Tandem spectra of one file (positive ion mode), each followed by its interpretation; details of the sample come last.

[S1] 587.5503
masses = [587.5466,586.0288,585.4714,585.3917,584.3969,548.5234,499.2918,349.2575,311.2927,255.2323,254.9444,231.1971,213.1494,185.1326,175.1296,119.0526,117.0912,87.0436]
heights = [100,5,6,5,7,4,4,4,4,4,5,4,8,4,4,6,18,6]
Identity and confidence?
Tentative composition C36H72N2NaO2+. Another ion of the same compound would help confirm this. Elutes at 537 s.

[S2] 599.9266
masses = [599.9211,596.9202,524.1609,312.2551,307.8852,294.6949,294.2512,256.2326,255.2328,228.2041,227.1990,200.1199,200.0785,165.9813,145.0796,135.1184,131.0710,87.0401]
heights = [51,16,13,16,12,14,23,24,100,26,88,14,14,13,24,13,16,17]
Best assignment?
By mass alone: 131.0710 C6H11O3+. No confident formula. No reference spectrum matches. Elutes at 541 s.

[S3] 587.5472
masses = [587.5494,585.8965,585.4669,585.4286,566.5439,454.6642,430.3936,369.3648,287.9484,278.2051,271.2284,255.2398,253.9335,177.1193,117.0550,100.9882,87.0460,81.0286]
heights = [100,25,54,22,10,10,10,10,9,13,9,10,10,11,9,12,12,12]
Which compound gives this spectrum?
Tentative composition C36H72N2NaO2+. Another ion of the same compound would help confirm this. Elutes at 532 s.

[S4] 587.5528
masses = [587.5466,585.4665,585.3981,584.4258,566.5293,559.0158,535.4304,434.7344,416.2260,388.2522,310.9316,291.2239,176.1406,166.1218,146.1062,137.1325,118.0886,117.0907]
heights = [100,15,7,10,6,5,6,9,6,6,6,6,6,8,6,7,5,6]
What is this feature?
Tentative composition C36H72N2NaO2+. Another ion of the same compound would help confirm this. Elutes at 535 s.

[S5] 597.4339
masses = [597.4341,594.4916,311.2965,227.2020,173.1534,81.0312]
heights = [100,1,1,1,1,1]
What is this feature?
Tentative composition C32H62NaO8+. Another ion of the same compound would help confirm this. Elutes at 522 s.

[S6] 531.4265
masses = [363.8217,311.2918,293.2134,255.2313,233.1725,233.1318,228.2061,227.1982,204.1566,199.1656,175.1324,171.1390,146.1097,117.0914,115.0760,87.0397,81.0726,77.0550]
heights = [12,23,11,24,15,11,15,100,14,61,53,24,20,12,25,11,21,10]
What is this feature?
Tentative composition C30H59O7+. Elutes at 525 s.

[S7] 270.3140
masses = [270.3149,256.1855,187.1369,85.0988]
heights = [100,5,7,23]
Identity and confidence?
Tentative composition C18H40N+. Elutes at 529 s.

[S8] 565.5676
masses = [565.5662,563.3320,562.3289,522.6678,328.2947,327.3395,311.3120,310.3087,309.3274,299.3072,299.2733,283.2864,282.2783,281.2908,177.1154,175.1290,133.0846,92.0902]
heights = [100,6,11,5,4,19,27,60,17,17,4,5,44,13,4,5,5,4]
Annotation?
Tentative composition C36H73N2O2+. Estimated probability 0.59. Elutes at 528 s.
Ranked candidates for C36H72N2O2 [M+H]+: N-[2-(hexadecanoylamino)ethyl]octadecanamide, CCCCCCCCCCCCCCCCCC(=O)NCCNC(=O)CCCCCCCCCCCCCCC 0.31; N-[4-(hexadecanoylamino)butyl]hexadecanamide, CCCCCCCCCCCCCCCC(=O)NCCCCNC(=O)CCCCCCCCCCCCCCC 0.09; none of these 0.60
Peak formulas, by exact mass: 565.5662: C36H73N2O2+ (precursor); 310.3087: C20H40NO+; 309.3274: C20H41N2+; 299.2733: C22H35+; 282.2783: C18H36NO+

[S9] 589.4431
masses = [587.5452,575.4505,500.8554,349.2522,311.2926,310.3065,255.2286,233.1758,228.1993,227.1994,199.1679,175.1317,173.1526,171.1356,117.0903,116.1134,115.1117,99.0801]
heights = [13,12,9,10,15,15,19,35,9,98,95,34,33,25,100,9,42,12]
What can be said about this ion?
Tentative composition C36H61O6+. A better scan would help confirm this. Estimated probability 0.75. Elutes at 522 s.
Peak formulas, by exact mass: 311.2926: C20H39O2+; 227.1994: C14H27O2+; 199.1679: C12H23O2+; 175.1317: C9H19O3+; 173.1526: C10H21O2+; 117.0903: C6H13O2+; 115.1117: C7H15O+; 99.0801: C6H11O+

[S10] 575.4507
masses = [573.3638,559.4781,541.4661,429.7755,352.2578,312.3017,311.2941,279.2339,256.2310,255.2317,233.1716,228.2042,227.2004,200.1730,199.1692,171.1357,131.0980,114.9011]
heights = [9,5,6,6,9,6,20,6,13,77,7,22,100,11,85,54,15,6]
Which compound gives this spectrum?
Ion formula C32H63O8+; adduct and structure open. A better scan would help confirm this. Estimated probability 0.92. Elutes at 523 s.
Ranked candidates for C32H62O8 [M+H]+: CCCCCCCCCCCC(=O)OCCOCCOCCOCCOCCOC(=O)CCCCCCCCC 0.10; none of these 0.90
Peak formulas, by exact mass: 311.2941: C20H39O2+; 255.2317: C16H31O2+; 227.2004: C14H27O2+; 199.1692: C12H23O2+

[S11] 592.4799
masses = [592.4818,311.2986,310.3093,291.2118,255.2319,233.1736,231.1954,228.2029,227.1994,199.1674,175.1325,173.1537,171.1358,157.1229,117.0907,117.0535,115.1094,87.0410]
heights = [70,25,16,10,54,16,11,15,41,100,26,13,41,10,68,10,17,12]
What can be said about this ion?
By mass alone: 173.1537 C10H21O2+, 157.1229 C9H17O2+, 117.0535 C5H9O3+. No confident formula. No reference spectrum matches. Elutes at 523 s.

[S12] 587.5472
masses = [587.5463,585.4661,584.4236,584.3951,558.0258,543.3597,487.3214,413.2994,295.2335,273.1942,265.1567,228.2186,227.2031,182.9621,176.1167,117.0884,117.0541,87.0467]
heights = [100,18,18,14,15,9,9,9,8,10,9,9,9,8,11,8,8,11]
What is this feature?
Tentative composition C36H72N2NaO2+. Another ion of the same compound would help confirm this. Elutes at 533 s.

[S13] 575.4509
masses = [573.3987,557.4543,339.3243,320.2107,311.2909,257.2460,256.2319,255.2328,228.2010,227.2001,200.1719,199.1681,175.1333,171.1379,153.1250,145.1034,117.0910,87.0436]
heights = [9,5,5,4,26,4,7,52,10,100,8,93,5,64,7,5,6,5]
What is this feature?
[M+H]+ of C32H62O8; a weak lead is CCCCCCCCCCCC(=O)OCCOCCOCCOCCOCCOC(=O)CCCCCCCCC or something close to it. Class: Glycerolipids. Estimated probability 0.68. Elutes at 523 s.
Ranked candidates for C32H62O8 [M+H]+: CCCCCCCCCCCC(=O)OCCOCCOCCOCCOCCOC(=O)CCCCCCCCC 0.68; none of these 0.32
Peak formulas, by exact mass: 339.3243: C22H43O2+; 257.2460: C16H33O2+; 255.2328: C16H31O2+; 227.2001: C14H27O2+; 199.1681: C12H23O2+; 175.1333: C9H19O3+; 171.1379: C10H19O2+; 117.0910: C6H13O2+; 87.0436: C4H7O2+

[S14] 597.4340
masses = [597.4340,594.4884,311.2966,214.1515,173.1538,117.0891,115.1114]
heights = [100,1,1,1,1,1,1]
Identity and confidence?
Tentative composition C32H62NaO8+. Another ion of the same compound would help confirm this. Elutes at 523 s.

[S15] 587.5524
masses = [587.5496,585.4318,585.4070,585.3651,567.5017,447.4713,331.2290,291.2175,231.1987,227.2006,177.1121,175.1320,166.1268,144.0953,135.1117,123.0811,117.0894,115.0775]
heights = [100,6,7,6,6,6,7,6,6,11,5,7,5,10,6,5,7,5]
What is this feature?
Tentative composition C36H72N2NaO2+. Another ion of the same compound would help confirm this. Elutes at 541 s.

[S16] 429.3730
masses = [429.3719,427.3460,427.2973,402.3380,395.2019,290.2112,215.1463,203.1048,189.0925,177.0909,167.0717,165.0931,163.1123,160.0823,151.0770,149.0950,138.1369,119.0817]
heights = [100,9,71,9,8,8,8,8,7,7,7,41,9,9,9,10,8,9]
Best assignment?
Tentative composition C29H49O2+. Elutes at 545 s.

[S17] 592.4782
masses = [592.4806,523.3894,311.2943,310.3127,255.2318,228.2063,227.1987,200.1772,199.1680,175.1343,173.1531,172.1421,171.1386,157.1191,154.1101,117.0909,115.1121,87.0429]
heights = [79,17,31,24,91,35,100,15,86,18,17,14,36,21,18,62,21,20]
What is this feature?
Tentative composition C32H66NO8+. Another ion of the same compound would help confirm this. Estimated probability 0.71. Elutes at 524 s.
Peak formulas, by exact mass: 592.4806: C32H66NO8+ (precursor); 311.2943: C20H39O2+; 255.2318: C16H31O2+; 227.1987: C14H27O2+; 199.1680: C12H23O2+; 175.1343: C12H17N+•; 173.1531: C10H21O2+; 171.1386: C10H19O2+; 117.0909: C6H13O2+; 115.1121: C7H15O+; 87.0429: C4H7O2+

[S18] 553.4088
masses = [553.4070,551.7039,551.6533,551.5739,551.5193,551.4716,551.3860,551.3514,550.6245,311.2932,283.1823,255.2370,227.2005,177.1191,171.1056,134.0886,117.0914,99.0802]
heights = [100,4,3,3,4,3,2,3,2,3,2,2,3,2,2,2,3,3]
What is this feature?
Tentative composition C30H58NaO7+. Another ion of the same compound would help confirm this. Elutes at 524 s.

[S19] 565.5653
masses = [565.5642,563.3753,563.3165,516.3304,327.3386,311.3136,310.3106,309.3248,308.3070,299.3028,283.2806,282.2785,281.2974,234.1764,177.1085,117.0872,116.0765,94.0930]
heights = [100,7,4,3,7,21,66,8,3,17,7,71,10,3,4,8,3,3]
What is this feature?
C36H73N2O2+; most likely C36H72N2O2 as [M+H]+. No structure assigned. A better scan would help confirm this. Estimated probability 0.71. Elutes at 529 s.
Ranked candidates for C36H72N2O2 [M+H]+: N-[2-(hexadecanoylamino)ethyl]octadecanamide, CCCCCCCCCCCCCCCCCC(=O)NCCNC(=O)CCCCCCCCCCCCCCC 0.15; N-[4-(hexadecanoylamino)butyl]hexadecanamide, CCCCCCCCCCCCCCCC(=O)NCCCCNC(=O)CCCCCCCCCCCCCCC 0.06; none of these 0.79
Peak formulas, by exact mass: 565.5642: C36H73N2O2+ (precursor); 310.3106: C20H40NO+; 309.3248: C20H41N2+; 282.2785: C18H36NO+

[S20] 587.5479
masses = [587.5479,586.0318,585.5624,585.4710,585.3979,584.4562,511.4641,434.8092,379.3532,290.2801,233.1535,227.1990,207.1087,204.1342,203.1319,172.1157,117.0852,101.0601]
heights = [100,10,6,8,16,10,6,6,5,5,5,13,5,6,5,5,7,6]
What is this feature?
Tentative composition C36H72N2NaO2+. Another ion of the same compound would help confirm this. Elutes at 536 s.

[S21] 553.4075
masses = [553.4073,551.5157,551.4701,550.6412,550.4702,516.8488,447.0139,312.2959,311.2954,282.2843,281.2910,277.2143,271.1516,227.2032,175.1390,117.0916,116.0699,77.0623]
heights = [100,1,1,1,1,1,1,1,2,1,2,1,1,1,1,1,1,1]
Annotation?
Tentative composition C30H58NaO7+. Another ion of the same compound would help confirm this. Elutes at 525 s.

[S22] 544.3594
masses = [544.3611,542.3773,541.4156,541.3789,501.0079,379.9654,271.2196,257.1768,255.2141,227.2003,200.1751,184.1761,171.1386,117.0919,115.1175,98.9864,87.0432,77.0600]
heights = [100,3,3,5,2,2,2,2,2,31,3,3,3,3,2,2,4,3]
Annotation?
By mass alone: 171.1386 C10H19O2+, 87.0432 C4H7O2+, 77.0600 C3H9O2+. No confident formula. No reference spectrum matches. Elutes at 521 s.

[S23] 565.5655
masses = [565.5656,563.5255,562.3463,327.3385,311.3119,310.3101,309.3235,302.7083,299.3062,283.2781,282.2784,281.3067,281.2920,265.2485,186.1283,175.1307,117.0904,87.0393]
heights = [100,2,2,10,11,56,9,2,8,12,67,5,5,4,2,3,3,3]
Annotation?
Likely N-[2-(hexadecanoylamino)ethyl]octadecanamide, CCCCCCCCCCCCCCCCCC(=O)NCCNC(=O)CCCCCCCCCCCCCCC or a close isomer (C36H72N2O2, [M+H]+). A better scan would help confirm this. Estimated probability 0.74. Elutes at 530 s.
Ranked candidates for C36H72N2O2 [M+H]+: N-[2-(hexadecanoylamino)ethyl]octadecanamide, CCCCCCCCCCCCCCCCCC(=O)NCCNC(=O)CCCCCCCCCCCCCCC 0.74; none of these 0.26
Peak formulas, by exact mass: 565.5656: C36H73N2O2+ (precursor); 310.3101: C20H40NO+; 299.3062: C18H39N2O+; 282.2784: C18H36NO+

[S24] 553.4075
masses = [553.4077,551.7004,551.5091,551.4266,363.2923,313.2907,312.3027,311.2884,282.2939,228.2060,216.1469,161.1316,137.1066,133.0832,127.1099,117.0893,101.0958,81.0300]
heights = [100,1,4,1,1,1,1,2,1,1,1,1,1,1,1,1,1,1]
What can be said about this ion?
Tentative composition C30H58NaO7+. Another ion of the same compound would help confirm this. Elutes at 526 s.

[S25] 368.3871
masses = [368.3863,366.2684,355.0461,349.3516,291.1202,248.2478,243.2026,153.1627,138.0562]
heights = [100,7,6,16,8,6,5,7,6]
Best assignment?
Tentative composition C24H50NO+. A better scan would help confirm this. Elutes at 534 s.

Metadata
Organism: Homo sapiens
Mass spectrometer: maXis
Study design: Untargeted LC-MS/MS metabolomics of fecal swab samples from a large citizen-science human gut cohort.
Material: feces
Clinical group: unhealthy (not otherwise specified)
Extract: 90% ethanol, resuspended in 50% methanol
Study: AmericanGut3K dataset
